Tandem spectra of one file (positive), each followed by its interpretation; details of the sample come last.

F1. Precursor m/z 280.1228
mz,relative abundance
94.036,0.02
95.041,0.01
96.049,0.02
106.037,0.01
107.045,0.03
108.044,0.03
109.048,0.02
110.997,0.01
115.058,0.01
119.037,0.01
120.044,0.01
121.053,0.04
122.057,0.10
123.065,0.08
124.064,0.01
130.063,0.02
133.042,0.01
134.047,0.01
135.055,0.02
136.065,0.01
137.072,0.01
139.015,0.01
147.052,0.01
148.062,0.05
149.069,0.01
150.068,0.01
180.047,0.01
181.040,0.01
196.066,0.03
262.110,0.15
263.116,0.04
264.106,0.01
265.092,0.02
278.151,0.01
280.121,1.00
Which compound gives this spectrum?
Losses from the precursor: H2O to 262.110. Fragments with one fitting formula: 108.044 C6H6NO+. Formula: undetermined. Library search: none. Retention 7.1 min.

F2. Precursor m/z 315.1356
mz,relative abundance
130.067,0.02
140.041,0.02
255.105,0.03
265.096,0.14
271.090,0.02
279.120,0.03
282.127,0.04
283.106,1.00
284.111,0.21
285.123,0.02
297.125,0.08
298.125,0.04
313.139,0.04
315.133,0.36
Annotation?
Candidate ion formulas, none certain: C17H19N2O4+ (score 0.37, explains 39%). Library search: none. Retention 7.3 min.

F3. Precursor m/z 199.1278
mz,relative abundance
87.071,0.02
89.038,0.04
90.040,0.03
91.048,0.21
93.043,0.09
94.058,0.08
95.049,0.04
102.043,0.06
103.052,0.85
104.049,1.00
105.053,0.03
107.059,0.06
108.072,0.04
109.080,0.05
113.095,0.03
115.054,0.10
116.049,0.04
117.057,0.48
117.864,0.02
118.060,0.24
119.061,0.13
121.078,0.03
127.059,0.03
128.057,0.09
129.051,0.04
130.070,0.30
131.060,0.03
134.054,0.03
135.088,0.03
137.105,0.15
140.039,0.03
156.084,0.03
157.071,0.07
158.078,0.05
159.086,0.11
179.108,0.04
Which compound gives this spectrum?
Formula: undetermined. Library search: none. Retention 7.5 min.

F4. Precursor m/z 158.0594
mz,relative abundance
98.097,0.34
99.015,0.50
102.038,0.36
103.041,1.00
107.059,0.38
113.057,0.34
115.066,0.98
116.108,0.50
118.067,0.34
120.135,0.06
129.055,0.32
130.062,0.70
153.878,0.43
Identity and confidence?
Best ion formula, uncertain: C10H8NO+. A better scan would help confirm this. Much of the strong signal is not assigned to this ion. Retention 7.6 min.

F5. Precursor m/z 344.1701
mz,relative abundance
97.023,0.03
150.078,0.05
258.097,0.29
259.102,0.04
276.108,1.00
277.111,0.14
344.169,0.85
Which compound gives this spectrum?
Losses from the precursor: C5H8 to 276.108. Candidate ion formulas, none certain: C16H26NO7+ (score 0.47, explains 67%). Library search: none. Retention 7.8 min.

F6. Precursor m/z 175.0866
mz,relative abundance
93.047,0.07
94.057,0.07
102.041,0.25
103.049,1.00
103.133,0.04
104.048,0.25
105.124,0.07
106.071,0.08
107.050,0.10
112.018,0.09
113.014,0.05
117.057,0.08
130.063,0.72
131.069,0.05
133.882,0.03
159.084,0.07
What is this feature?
Best ion formula, uncertain: C10H11N2O+. A better scan would help confirm this. Much of the strong signal is not assigned to this ion. Retention 7.9 min.

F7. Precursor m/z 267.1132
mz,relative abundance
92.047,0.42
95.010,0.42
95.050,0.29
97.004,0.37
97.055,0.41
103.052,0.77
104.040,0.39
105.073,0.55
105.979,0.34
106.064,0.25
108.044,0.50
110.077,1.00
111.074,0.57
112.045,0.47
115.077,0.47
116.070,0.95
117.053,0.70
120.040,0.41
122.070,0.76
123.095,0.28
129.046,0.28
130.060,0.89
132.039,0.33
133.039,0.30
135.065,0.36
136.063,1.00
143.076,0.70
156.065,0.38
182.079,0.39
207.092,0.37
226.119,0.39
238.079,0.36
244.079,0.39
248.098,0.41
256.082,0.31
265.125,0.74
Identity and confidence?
Ion C16H15N2O2+, likely [M+H]+ of C16H14N2O2; structure open. Retention 8.2 min.

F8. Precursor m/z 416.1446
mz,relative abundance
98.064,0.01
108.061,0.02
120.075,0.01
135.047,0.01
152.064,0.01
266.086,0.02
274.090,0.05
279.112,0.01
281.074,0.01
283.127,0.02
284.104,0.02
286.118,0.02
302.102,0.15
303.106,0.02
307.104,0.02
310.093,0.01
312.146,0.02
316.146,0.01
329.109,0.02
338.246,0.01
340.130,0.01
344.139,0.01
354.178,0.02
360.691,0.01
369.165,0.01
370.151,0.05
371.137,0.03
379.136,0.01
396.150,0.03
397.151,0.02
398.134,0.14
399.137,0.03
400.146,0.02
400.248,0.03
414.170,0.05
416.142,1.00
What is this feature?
Losses from the precursor: H2O to 398.134. Candidate ion formulas, none certain: C20H22N3O7+ (score 0.60, explains 65%). If right, neutral C20H21N3O7, [M+H]+. If C20H22N3O7+: peaks explained: 398.134 C20H20N3O6+, 329.109 C17H17N2O5+, 307.104 C18H15N2O3+, 302.102 C16H16NO5+, 286.118 C15H16N3O3+, 281.074 C12H13N2O6+, 279.112 C17H15N2O2+, 274.090 C11H16NO7+. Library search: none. Retention 8.5 min.

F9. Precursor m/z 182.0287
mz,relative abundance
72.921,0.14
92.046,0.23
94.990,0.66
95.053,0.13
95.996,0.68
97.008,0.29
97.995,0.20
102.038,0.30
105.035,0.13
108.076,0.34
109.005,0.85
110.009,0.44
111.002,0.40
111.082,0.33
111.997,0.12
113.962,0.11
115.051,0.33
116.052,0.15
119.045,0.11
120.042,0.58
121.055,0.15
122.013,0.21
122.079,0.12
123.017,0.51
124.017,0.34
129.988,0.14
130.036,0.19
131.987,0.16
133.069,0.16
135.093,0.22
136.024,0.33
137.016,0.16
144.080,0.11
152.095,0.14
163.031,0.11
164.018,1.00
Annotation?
Losses from the precursor: H2O to 164.018, CH2O2 to 136.024. Formula: undetermined. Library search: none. Retention 8.5 min.

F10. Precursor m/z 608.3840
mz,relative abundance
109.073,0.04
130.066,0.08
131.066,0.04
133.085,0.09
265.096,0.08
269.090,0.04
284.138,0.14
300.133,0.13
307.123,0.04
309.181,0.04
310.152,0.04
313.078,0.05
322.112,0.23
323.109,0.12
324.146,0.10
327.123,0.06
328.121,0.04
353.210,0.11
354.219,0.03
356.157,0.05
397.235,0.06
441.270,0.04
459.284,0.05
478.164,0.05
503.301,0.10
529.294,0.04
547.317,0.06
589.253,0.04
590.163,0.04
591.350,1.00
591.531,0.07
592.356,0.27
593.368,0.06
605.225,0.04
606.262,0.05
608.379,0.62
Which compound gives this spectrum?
Best ion formula, uncertain: C26H58NO14+. A better scan would help confirm this. Retention 8.6 min.

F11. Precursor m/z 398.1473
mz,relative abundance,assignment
109.049,0.02,
134.044,0.14,C4H8NO4+
182.051,0.07,
266.106,1.00,C11H16N5OS+ loss of C5H8O4
267.108,0.15,
268.108,0.03,
398.147,0.59,precursor
Annotation?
Ion C16H24N5O5S+, likely [M+H]+ of C16H23N5O5S; structure open. Retention 9.3 min.
Structure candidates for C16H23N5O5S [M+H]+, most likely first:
2-Methylthioribosyl-trans-zeatin, CSc1nc(NCC=C(C)CO)c2ncn(C3OC(CO)C(O)C3O)c2n1: 0.15
CSc1nc(NC(O)C=C(C)C)c2ncn(C3OC(CO)C(O)C3O)c2n1: 0.11
none of these: 0.74

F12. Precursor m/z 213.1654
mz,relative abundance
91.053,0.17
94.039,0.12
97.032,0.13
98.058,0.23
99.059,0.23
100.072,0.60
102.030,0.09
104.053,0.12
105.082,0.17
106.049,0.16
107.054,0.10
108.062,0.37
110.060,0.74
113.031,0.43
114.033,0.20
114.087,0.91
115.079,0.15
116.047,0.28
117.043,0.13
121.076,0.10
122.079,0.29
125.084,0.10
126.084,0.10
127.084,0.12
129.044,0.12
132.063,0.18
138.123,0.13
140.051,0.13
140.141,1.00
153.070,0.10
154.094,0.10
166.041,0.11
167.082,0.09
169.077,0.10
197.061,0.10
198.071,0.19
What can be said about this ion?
Formula: undetermined. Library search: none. Retention 9.3 min.

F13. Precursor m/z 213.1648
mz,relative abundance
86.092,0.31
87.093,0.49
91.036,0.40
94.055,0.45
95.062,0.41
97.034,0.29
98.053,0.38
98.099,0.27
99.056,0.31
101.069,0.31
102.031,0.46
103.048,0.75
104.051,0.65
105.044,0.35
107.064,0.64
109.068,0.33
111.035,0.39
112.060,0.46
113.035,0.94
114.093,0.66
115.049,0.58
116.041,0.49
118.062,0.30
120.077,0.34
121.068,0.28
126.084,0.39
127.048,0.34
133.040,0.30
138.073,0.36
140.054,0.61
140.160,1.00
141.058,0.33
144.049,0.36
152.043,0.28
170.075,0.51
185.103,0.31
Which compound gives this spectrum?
Formula: undetermined. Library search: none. Retention 9.3 min.

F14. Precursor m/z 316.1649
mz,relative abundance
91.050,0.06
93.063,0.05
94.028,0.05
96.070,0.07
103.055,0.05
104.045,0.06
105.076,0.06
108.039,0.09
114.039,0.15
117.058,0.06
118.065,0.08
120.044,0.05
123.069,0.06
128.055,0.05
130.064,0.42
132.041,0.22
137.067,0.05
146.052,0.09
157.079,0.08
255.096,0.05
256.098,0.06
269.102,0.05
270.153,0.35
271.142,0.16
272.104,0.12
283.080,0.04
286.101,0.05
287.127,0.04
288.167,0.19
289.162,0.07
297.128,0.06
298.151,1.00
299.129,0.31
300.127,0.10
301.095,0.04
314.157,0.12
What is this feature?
Losses from the precursor: CH3NO to 271.142. Fragments with one fitting formula: 130.064 C9H8N+, 118.065 C8H8N+. Formula: undetermined. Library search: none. Retention 9.5 min.

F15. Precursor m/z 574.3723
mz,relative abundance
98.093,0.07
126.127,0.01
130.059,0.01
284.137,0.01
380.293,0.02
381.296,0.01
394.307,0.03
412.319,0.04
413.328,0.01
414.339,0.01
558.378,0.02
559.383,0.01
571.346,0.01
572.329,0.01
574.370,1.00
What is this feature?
Ion C33H52NO7+, likely [M+H]+ of C33H51NO7; structure open. Retention 9.5 min.

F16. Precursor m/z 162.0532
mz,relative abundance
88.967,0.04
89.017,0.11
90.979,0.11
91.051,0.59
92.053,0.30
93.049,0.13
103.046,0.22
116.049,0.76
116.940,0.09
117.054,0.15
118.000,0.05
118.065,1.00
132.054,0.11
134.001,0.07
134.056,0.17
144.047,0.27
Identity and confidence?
Fragments with one fitting formula: 118.065 C8H8N+, 116.049 C8H6N+. Formula: undetermined. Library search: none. Retention 9.6 min.

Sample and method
Organism: Bacteria (unidentified marine isolate)
Acquired on: micrOTOF-Q II
Preparation in this study: Cultures in A1 liquid medium extracted with ethyl acetate; reverse phase C18 LC-MS on micrOTOF-Q II, electrospray positive mode.
Medium: A1 liquid medium
Insecticidal activity class: C
Material: bacterial culture extract
Extract: ethyl acetate
Method: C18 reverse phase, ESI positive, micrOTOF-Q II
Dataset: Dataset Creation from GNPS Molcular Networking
